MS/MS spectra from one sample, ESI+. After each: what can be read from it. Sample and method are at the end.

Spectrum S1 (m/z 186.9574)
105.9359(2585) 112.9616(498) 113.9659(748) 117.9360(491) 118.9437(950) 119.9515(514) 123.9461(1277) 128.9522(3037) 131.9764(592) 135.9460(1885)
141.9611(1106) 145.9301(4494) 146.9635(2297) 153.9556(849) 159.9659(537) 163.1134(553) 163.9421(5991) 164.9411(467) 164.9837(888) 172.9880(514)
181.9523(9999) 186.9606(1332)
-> Likely inorganic or metal-containing ion. Estimated probability 0.80. tR 843 s.

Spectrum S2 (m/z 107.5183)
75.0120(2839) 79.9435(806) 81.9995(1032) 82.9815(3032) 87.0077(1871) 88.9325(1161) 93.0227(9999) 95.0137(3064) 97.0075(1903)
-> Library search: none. No formula scored well. tR 836 s.

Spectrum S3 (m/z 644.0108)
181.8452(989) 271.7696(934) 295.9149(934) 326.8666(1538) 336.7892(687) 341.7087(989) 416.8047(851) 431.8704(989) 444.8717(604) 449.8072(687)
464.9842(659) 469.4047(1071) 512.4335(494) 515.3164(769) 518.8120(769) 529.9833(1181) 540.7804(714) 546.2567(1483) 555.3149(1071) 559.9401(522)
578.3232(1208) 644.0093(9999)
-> Likely inorganic or metal-containing ion. Estimated probability 0.65. tR 848 s.

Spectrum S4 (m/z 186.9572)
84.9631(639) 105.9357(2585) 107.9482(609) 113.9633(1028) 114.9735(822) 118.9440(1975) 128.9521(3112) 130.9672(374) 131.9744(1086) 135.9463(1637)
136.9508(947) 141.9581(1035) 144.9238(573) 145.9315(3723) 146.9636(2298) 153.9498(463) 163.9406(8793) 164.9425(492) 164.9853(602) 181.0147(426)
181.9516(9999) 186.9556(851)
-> Likely inorganic or metal-containing ion. Estimated probability 0.80. tR 836 s.

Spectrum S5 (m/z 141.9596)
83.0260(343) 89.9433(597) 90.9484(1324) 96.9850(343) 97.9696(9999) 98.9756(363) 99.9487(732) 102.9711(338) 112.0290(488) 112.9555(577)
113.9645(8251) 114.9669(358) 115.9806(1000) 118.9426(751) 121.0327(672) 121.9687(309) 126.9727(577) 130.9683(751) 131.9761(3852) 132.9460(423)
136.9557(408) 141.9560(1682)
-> Likely inorganic or metal-containing ion. Estimated probability 0.80. tR 840 s.

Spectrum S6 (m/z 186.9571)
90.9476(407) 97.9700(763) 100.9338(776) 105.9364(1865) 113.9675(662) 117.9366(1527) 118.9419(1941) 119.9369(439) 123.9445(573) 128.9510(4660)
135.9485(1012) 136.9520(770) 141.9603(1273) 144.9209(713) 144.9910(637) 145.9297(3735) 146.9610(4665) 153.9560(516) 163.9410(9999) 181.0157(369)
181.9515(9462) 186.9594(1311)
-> Likely inorganic or metal-containing ion. Estimated probability 0.80. tR 834 s.

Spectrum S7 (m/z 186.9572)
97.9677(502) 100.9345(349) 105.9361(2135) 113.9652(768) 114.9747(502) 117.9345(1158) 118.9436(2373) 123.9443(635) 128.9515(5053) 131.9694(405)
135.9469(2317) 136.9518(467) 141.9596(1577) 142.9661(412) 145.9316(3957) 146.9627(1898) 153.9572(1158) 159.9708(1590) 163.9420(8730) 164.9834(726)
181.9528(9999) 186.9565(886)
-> Likely inorganic or metal-containing ion. Estimated probability 0.80. tR 837 s.

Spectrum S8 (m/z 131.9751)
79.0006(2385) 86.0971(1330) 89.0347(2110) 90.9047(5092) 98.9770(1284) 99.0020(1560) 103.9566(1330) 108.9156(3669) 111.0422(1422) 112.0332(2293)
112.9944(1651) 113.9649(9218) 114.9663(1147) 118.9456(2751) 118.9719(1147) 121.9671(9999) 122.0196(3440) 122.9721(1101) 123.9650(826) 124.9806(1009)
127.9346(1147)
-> Likely inorganic or metal-containing ion. Estimated probability 0.65. tR 840 s.

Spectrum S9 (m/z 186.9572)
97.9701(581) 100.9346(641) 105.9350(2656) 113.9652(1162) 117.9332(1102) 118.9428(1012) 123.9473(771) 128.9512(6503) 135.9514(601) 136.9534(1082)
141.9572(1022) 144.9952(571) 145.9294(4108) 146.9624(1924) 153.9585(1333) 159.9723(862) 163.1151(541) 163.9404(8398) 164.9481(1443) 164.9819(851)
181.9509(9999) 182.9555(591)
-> Likely inorganic or metal-containing ion. Estimated probability 0.80. tR 840 s.

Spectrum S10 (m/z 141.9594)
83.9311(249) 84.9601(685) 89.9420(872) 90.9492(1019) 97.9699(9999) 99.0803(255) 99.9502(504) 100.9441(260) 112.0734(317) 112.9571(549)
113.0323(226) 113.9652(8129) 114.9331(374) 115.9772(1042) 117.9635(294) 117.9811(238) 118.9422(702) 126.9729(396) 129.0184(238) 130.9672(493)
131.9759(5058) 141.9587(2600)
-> Likely inorganic or metal-containing ion. Estimated probability 0.80. tR 839 s.

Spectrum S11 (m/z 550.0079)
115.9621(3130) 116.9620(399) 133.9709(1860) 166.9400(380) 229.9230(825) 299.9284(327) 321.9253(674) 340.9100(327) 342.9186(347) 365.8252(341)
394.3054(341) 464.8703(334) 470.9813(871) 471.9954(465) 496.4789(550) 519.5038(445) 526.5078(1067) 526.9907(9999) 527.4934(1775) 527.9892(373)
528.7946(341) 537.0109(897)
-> Likely inorganic or metal-containing ion. Estimated probability 0.65. tR 837 s.

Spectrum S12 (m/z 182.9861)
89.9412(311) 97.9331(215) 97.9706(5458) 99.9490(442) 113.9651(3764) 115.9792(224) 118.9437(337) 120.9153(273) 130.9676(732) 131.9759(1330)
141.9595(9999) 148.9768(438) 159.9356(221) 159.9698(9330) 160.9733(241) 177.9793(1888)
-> Likely inorganic or metal-containing ion. Estimated probability 0.80. tR 849 s.

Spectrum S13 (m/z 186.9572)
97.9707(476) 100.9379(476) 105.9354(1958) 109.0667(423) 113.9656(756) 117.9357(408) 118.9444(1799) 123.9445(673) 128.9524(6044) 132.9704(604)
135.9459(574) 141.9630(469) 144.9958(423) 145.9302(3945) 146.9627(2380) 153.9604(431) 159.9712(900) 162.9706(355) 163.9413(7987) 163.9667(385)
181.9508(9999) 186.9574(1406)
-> Likely inorganic or metal-containing ion. Estimated probability 0.80. tR 838 s.

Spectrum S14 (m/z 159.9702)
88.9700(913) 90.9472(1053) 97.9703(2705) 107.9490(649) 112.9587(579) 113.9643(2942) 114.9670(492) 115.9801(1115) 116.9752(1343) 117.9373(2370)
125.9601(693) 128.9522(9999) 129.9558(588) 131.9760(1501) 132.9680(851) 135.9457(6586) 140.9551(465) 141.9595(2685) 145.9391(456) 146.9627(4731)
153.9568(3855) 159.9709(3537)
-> Likely inorganic or metal-containing ion. Estimated probability 0.80. tR 845 s.

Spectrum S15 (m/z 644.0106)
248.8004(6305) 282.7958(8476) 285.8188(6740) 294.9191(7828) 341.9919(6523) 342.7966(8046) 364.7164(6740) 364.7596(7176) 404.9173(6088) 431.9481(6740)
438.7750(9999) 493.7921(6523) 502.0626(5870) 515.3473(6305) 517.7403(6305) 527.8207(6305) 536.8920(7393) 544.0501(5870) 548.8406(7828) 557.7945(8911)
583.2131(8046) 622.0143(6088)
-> Likely inorganic or metal-containing ion. Estimated probability 0.65. tR 847 s.

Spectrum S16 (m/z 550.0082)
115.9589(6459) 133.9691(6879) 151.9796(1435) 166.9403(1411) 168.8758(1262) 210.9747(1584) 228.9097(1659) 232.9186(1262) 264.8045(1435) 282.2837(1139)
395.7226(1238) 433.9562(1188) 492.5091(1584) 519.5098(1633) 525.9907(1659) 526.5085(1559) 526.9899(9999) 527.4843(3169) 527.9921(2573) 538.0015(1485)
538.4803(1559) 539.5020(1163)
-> Likely inorganic or metal-containing ion. Estimated probability 0.65. tR 835 s.

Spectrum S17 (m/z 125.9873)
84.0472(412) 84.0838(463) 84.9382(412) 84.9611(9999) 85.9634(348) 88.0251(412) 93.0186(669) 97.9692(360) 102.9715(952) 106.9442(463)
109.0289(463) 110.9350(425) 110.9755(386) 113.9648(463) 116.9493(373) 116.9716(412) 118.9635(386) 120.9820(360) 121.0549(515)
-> Likely inorganic or metal-containing ion. A better scan would help confirm this. Estimated probability 0.57. tR 849 s.

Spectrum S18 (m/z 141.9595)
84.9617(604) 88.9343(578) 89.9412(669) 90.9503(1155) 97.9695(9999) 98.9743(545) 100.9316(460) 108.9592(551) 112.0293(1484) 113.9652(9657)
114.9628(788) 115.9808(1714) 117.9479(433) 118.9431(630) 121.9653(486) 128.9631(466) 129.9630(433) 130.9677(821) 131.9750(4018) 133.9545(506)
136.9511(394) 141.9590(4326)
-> Likely inorganic or metal-containing ion. Estimated probability 0.80. tR 838 s.

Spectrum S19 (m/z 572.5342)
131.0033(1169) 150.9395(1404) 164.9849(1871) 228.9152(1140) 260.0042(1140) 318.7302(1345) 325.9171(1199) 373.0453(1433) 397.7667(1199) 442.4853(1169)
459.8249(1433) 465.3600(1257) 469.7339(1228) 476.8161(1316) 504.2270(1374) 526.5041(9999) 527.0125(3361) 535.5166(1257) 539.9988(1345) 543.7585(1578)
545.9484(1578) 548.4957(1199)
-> Likely inorganic or metal-containing ion. Estimated probability 0.65. tR 833 s.

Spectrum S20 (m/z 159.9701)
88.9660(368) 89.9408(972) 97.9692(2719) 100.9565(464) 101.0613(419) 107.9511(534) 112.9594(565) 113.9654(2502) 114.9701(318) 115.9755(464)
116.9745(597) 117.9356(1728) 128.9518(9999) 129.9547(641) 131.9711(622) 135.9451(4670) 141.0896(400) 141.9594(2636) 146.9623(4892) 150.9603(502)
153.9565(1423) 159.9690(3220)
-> Likely inorganic or metal-containing ion. Estimated probability 0.80. tR 848 s.

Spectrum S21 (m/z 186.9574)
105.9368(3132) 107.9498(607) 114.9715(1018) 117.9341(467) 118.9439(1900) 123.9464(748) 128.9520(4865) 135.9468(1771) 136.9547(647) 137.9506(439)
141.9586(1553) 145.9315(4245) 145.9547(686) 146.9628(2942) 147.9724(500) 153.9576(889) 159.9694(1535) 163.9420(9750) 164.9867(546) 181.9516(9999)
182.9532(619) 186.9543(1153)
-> Likely inorganic or metal-containing ion. Estimated probability 0.80. tR 841 s.

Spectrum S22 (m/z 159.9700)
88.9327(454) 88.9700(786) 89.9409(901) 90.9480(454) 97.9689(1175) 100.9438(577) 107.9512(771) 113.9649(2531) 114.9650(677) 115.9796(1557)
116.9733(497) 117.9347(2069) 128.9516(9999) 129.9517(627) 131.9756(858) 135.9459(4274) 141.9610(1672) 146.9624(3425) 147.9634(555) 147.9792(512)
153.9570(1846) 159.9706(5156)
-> Likely inorganic or metal-containing ion. Estimated probability 0.80. tR 849 s.

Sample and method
Organism: Mus musculus
Instrument: maXis 4G
Preparation in this study: Plasma extracted with 100% methanol, lyophilized, resuspended in 50:50 methanol:water; undiluted and 10x dilution injected; LC-MS/MS on maXis 4G qTOF.
Sample metadata: dose: 10x dilution; extract: methanol; setting: specific-pathogen-free; material: portal vein blood plasma
Dataset: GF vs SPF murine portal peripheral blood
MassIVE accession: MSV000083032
